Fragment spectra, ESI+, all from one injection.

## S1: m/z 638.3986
638.3947   11, 636.4232   7, 622.0087   3, 591.6302   4, 574.3890   5 <C30H57NO7P+ (loss of CH2O2 + H2O)>, 573.2830   4, 548.7069   4, 542.0190   4, 521.7330   3, 511.8026   4, 497.3633   3, 495.2884   4, 494.7304   3, 470.2087   4, 467.1583   4, 463.8348   4, 457.3896   4 <C27H53O5+ (loss of C4H8NO5P)>, 445.1758   3, 429.4283   3, 390.8277   5, 367.2229   4, 331.2227   4, 323.0983   3, 309.1610   5 <C17H26O3P+>, 300.0367   5, 299.0722   5, 270.0291   3, 247.0679   3, 235.1803   3, 219.1265   4, 204.9858   3, 186.1602   4, 185.0760   7, 184.0724   100, 124.9985   7 <C2H6O4P+>, 95.0824   3
Tentatively the lipid PC 23:1;O2 (C31H60NO10P, [M+H]+). This scan alone may not settle the call. RT 477 s.

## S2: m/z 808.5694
808.5726   16 <C42H83NO11P+ (precursor)>, 805.5271   2, 792.5576   2, 790.5729   5, 772.5386   3, 723.4030   2, 690.4716   5 <C36H69NO9P+ (loss of C6H14O2)>, 667.3699   3, 645.7135   2, 625.5120   6, 625.2798   3, 622.1337   3, 611.7776   2, 603.5420   3, 589.9332   3, 539.4329   3, 521.2475   3, 503.0387   2, 489.3565   3, 485.1501   3, 468.2522   3, 433.1776   3, 393.9308   3, 358.0371   2, 343.1989   3, 341.3036   3, 228.1502   3, 195.1818   2, 185.0765   6, 184.0723   100, 182.9621   3, 179.0689   3, 157.1075   3, 146.9804   6, 125.0012   4 <C2H6O4P+>, 109.0979   3
Ion C42H83NO11P+, likely [M+H]+ of C42H82NO11P; structure open. RT 493 s.
Candidates, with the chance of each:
CCCCCCCCCCCCCCCC(=O)OCC(COP(=O)([O-])OCC[N+](C)(C)C)OC(=O)CCCCCCCC1OOC(CCCCCCCC)O1 as [M+H]+ (43%)
CCCCCCCCCCCCCCCC(=O)OCC(COP(=O)(O)OCC[N+](C)(C)C)OC(=O)CCCCCCCC1OOOC1CCCCCCCC as [M]+ (8%)
not listed (49%)

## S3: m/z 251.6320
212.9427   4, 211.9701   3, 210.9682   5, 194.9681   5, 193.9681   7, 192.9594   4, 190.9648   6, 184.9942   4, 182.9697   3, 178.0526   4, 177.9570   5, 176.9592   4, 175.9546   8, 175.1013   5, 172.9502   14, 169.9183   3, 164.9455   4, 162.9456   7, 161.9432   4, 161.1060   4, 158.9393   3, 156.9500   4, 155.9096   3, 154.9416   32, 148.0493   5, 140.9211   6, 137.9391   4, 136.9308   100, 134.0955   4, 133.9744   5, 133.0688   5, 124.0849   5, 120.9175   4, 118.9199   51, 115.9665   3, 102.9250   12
Reads as inorganic or metal-containing ion. RT 436 s.

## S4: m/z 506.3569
506.3608   64 <C26H53NO6P+ (precursor)>, 504.3579   17, 504.2940   9, 503.3572   32, 503.2898   19, 503.2395   10, 489.3484   9, 487.7361   8, 440.7663   9, 431.1674   9, 398.9638   11, 377.8176   8, 373.2346   10, 365.2996   11, 347.0740   9, 340.9613   10, 336.2867   8, 334.3152   8, 318.9202   11, 313.2690   9, 305.9265   8, 296.9773   9, 270.8317   8, 259.0700   8, 240.0982   49 <C8H19NO5P+>, 218.1031   9, 185.0741   11, 184.0728   100, 181.0247   25 <C5H10O5P+>, 166.0618   17 <C5H13NO3P+>, 126.0037   8, 125.0001   44 <C2H6O4P+>, 124.9382   11, 104.1079   57 <C5H14NO+>, 101.9539   8, 98.9814   8
Ion formula C26H53NO6P+; adduct and structure open. RT 439 s.

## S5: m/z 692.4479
692.4495   14 <C35H67NO10P+ (precursor)>, 690.4647   9, 670.2408   8, 622.0234   12, 621.3636   8, 608.5027   9, 605.3844   8, 602.0134   12, 590.0140   9, 586.5824   8, 577.0966   10, 566.2224   11, 565.6605   8, 540.0181   10, 536.3764   8, 515.9306   10, 515.3611   8, 511.3652   8 <C29H51O7+ (loss of C6H16NO3P)>, 507.3774   8, 505.0669   11, 478.9621   8, 471.6642   9, 415.9792   9, 397.0252   11, 392.8132   8, 338.4181   8, 335.0185   9, 305.2355   9, 297.0348   8, 296.9422   8, 275.1516   9, 255.7899   11, 217.1219   8 <C14H17O2+>, 213.0794   8, 184.0720   100, 98.9874   10
Ion C35H67NO10P+, likely [M+H]+ of C35H66NO10P; structure open. RT 477 s.

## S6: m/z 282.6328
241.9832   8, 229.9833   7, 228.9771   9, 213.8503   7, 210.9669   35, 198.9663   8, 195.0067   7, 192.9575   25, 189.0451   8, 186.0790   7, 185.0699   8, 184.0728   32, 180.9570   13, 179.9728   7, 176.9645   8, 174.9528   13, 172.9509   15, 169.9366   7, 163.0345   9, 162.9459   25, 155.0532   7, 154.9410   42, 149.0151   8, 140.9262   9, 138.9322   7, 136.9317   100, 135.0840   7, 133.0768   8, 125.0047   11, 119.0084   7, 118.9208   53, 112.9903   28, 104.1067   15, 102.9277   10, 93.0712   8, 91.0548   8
Reads as inorganic or metal-containing ion. RT 457 s.

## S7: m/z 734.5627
734.5655   11 <C40H81NO8P+ (precursor)>, 732.3605   5, 693.1315   6, 679.6793   5, 652.5702   5, 646.1245   5, 583.1288   9, 549.1425   6, 545.8130   5, 523.5047   5, 507.3529   5, 506.3563   7 <C26H53NO6P+>, 504.3667   5, 503.9824   5, 498.7864   7, 497.7025   5, 494.2763   5, 478.3063   7, 451.8155   8, 437.3305   7, 398.8528   6, 389.1509   5, 389.0959   7, 342.1754   7, 325.0485   6, 317.2026   7, 304.7235   8, 301.2351   5 <C17H33O4+>, 286.0636   5, 273.1689   6 <C14H25O5+>, 255.0339   5, 241.0559   6, 229.1709   6, 185.0766   18, 184.0722   100, 166.0266   6 <C4H9NO4P+>
Tentatively the lipid PC 32:0 (C40H80NO8P, [M+H]+). RT 529 s.

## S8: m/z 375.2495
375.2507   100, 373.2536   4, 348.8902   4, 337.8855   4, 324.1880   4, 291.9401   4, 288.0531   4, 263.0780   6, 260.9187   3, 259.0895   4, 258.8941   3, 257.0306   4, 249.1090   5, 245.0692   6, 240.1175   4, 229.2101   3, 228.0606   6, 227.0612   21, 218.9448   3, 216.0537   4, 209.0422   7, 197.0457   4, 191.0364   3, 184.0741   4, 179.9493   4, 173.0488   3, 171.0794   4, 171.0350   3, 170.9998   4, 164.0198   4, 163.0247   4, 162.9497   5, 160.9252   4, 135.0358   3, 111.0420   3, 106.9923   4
Tentative composition C23H35O4+. This scan alone may not settle the call. RT 463 s.

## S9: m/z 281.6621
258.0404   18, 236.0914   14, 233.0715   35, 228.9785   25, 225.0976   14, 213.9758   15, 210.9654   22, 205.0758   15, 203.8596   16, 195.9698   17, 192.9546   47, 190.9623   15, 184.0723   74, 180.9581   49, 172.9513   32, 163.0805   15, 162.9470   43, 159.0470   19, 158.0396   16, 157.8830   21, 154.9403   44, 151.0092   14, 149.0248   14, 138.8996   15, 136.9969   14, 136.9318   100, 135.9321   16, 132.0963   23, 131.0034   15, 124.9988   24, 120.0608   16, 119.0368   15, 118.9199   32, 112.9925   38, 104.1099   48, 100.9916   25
Reads as inorganic or metal-containing ion. This scan alone may not settle the call. RT 460 s.

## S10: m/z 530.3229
474.2708   12, 473.2629   28 <C24H42O7P+ (loss of C3H7N)>, 434.7536   10, 403.1247   9, 391.3107   20, 390.3058   43, 389.3032   100 <C25H41O3+ (loss of C2H8NO4P)>, 387.2985   10, 376.8550   12, 361.2924   11, 340.2854   10 <C20H38NO3+ (loss of C7H11O4P)>, 339.2766   12, 319.7560   9, 299.9892   10, 271.9907   13, 263.9619   13, 255.9785   10, 215.9599   11, 207.0401   10 <C7H12O5P+>, 195.1404   12, 191.1796   14 <C14H23+>, 189.1308   11, 184.0719   21, 155.0144   12, 146.9871   10, 137.1322   10 <C10H17+>, 135.1175   26 <C10H15+>, 133.1048   11, 123.1177   17 <C9H15+>, 122.1075   20, 121.1002   21 <C9H13+>, 116.0677   10, 107.0848   14 <C8H11+>, 104.1070   14 <C5H14NO+>, 102.0926   10 <C5H12NO+>, 96.0925   10
Tentative composition C27H49NO7P+. Class: Glycerophospholipids. RT 426 s.

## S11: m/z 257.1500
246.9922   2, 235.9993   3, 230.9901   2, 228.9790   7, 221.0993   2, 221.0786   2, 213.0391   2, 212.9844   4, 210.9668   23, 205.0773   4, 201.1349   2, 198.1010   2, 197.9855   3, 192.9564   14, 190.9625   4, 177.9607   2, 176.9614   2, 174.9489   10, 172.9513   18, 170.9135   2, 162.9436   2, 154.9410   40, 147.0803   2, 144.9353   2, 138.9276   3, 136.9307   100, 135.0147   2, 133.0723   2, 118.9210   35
Ion formula C15H22NaO2+; adduct and structure open. Another ion of the same compound would help confirm this. Much of the strong signal is not assigned to this ion. RT 420 s.

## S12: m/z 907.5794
845.4007   9, 798.1191   7, 786.9250   9, 677.8031   7, 643.3863   8, 534.2872   12, 530.5825   9, 519.3193   13, 518.3679   8 <C27H52NO8+>, 518.3227   25, 496.3380   18, 485.7393   8, 482.2104   7, 475.2182   10, 459.2482   10, 455.2990   34, 455.0198   8, 454.4554   8, 454.2917   74, 438.3013   15, 437.2928   17, 436.2814   33, 393.2381   12, 337.2751   7, 314.2772   28, 313.2737   100 <C19H37O3+>, 308.1240   8 <C12H23NO6P+>, 282.2790   7 <C18H36NO+>, 271.1714   8, 233.1349   7, 221.0585   7, 214.0081   7, 184.0744   12, 180.0428   8 <C5H11NO4P+>, 105.1101   8, 104.1080   31 <C5H14NO+>
Tentative composition C42H89N2O14P2+. Another ion of the same compound would help confirm this. RT 406 s.

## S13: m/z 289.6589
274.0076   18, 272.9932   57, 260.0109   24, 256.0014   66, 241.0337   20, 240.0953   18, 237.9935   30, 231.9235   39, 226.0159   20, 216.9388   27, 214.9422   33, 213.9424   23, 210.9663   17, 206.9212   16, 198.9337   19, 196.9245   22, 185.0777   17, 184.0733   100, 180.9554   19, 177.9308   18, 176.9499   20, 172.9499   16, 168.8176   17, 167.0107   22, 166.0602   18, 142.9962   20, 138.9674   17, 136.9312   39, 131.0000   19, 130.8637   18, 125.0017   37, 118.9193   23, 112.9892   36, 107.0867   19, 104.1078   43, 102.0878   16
Not annotated. RT 423 s.

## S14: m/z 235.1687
235.1681   96 <C15H23O2+ (precursor)>, 219.1374   8 <C14H19O2+ (loss of CH4)>, 197.0323   2, 191.1090   3, 180.1098   12, 179.1059   100 <C11H15O2+ (loss of C4H8)>, 177.0897   3, 173.0928   3, 163.1081   2, 163.0746   9 <C10H11O2+ (loss of C5H12)>, 160.9927   2, 149.0966   2, 135.0794   3, 124.0493   3, 123.0442   10 <C7H7O2+ (loss of C8H16)>, 107.0486   3, 95.0490   3
Likely 3,5-Ditert-butyl-4-hydroxybenzaldehyde, CC(C)(C)c1cc(C=O)cc(C(C)(C)C)c1O (C15H22O2, [M+H]+). RT 418 s.
Candidates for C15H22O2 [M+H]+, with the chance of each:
3,5-Ditert-butyl-4-hydroxybenzaldehyde, CC(C)(C)c1cc(C=O)cc(C(C)(C)C)c1O (86%)
3,5-Di-tert-butylsalicylaldehyde, CC(C)(C)c1cc(C=O)c(O)c(C(C)(C)C)c1 (5%)
not listed (9%)

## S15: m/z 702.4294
702.4285   11 <C34H66NNaO10P+ (precursor)>, 644.3583   8, 643.4132   11, 643.3572   25 <C31H57NaO10P+ (loss of C3H9N)>, 641.0095   8, 639.3729   7, 534.8763   8, 531.2555   7, 528.2597   8, 520.3716   30, 519.3682   50, 503.3388   16, 497.3807   13, 496.3399   7, 471.2981   8, 432.1970   8, 387.1274   8, 380.1732   10, 341.2590   8, 339.2876   7, 289.9305   8, 284.0607   7, 267.1563   8 <C13H24NaO4+>, 239.1283   8 <C13H19O4+>, 213.1671   8, 207.0602   8, 186.1227   7, 186.0820   9, 185.0794   11, 184.0723   100, 180.0398   7 <C3H12NNaO4P+>, 162.1009   7, 147.9797   7 <C3H3NO4P+>, 146.9840   7 <C4H4O4P+>, 133.0678   9, 109.0668   8
Tentative composition C34H66NNaO10P+. This scan alone may not settle the call. RT 520 s.

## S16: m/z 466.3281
466.3289   13 <C23H49NO6P+ (precursor)>, 464.3044   25, 464.1996   2, 463.3015   31, 449.3131   5, 448.3207   17 <C23H47NO5P+ (loss of H2O)>, 447.3471   3, 446.2743   2, 393.2951   4, 392.2930   11 <C20H43NO4P+ (loss of C3H6O2)>, 386.0442   3, 379.1889   2, 367.0491   2, 354.8144   2, 352.9275   3, 348.1296   3, 344.1960   2, 338.1621   2, 313.3300   9, 312.3254   30 <C20H42NO+ (loss of C3H7O5P)>, 296.3246   5, 295.3185   37, 294.3148   100 <C20H40N+ (loss of C3H9O6P)>, 294.2096   3, 293.9673   2, 293.3057   2, 270.9533   3, 218.0858   2, 163.0070   2, 158.9292   3, 157.0755   2, 155.0116   8, 142.0260   4, 134.9295   2, 127.0426   3, 111.0798   2
Likely the lipid LPE O-18:1 (C23H48NO6P, [M+H]+). This scan alone may not settle the call. RT 469 s.

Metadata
Species: Homo sapiens
Acquired on: maXis
Method: organic extract, maXis
Material: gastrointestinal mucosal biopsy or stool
Project: Human dataset
MassIVE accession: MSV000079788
